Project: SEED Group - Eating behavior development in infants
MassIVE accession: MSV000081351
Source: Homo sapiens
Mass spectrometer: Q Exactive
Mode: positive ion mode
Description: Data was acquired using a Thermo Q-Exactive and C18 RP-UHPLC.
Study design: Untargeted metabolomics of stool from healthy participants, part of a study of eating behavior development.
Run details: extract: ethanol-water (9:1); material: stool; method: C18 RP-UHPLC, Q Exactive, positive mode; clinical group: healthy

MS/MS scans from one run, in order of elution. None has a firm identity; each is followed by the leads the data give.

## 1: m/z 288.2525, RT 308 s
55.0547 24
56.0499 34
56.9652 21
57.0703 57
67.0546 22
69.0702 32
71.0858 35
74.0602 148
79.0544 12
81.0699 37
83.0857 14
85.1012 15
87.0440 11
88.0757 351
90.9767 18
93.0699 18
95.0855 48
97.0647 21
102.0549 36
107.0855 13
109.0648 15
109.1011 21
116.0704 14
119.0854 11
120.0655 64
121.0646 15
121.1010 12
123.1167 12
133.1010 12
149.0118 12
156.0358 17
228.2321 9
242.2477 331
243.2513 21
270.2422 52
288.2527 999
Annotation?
C16H34NO3+; most likely C16H33NO3 as [M+H]+. No structure assigned. Class: Carboxylic acids and derivatives.
Peak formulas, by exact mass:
- 55.0547 = C4H7+
- 56.0499 = C3H6N+
- 57.0703 = C4H9+
- 67.0546 = C5H7+
- 69.0702 = C5H9+
- 71.0858 = C5H11+
- 74.0602 = C3H8NO+
- 81.0699 = C6H9+
- 85.1012 = C6H13+
- 88.0757 = C4H10NO+
- 93.0699 = C7H9+
- 95.0855 = C7H11+
- 97.0647 = C6H9O+
- 102.0549 = C4H8NO2+
- 109.0648 = C7H9O+
- 109.1011 = C8H13+
- 120.0655 = C4H10NO3+
- 121.0646 = C8H9O+
- 242.2477 = C15H32NO+
- 270.2422 = C16H32NO2+
- 288.2527 = C16H34NO3+ (precursor)
Possible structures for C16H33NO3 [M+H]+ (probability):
- 2-[dodecyl(2-hydroxyethyl)amino]acetic acid, CCCCCCCCCCCCN(CCO)CC(=O)O, p=25%
- other, p=75%

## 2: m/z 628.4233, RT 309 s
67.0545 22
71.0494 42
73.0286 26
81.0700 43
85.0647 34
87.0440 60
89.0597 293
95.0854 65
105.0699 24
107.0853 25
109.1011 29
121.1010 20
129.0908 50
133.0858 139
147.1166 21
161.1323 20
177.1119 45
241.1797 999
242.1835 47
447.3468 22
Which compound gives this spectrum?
Best ion formula, uncertain: C30H62NO12+. This scan alone may not settle the call.
Peak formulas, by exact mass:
- 71.0494 = C4H7O+
- 81.0700 = C6H9+
- 87.0440 = C4H7O2+
- 89.0597 = C4H9O2+
- 95.0854 = C7H11+
- 129.0908 = C7H13O2+
- 177.1119 = C8H17O4+
- 241.1797 = C14H25O3+

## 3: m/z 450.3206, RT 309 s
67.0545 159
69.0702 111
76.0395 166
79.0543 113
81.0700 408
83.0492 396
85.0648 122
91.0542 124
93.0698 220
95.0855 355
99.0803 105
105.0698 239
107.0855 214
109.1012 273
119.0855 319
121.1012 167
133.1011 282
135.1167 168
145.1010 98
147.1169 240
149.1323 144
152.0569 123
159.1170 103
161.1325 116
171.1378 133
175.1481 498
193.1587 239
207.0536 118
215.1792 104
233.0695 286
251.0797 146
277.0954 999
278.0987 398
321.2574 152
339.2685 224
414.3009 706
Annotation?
The ion is C26H44NO5+. Class: Steroids and steroid derivatives.
Peak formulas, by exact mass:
- 67.0545 = C5H7+
- 69.0702 = C5H9+
- 76.0395 = C2H6NO2+
- 79.0543 = C6H7+
- 81.0700 = C6H9+
- 83.0492 = C5H7O+
- 85.0648 = C5H9O+
- 91.0542 = C7H7+
- 93.0698 = C7H9+
- 95.0855 = C7H11+
- 99.0803 = C6H11O+
- 105.0698 = C8H9+
- 107.0855 = C8H11+
- 109.1012 = C8H13+
- 119.0855 = C9H11+
- 135.1167 = C10H15+
- 145.1010 = C11H13+
- 147.1169 = C11H15+
- 149.1323 = C11H17+
- 159.1170 = C12H15+
- 161.1325 = C12H17+
- 171.1378 = C10H19O2+
- 175.1481 = C13H19+
- 193.1587 = C13H21O+
- 215.1792 = C16H23+
- 321.2574 = C24H33+
- 339.2685 = C24H35O+
- 414.3009 = C26H40NO3+
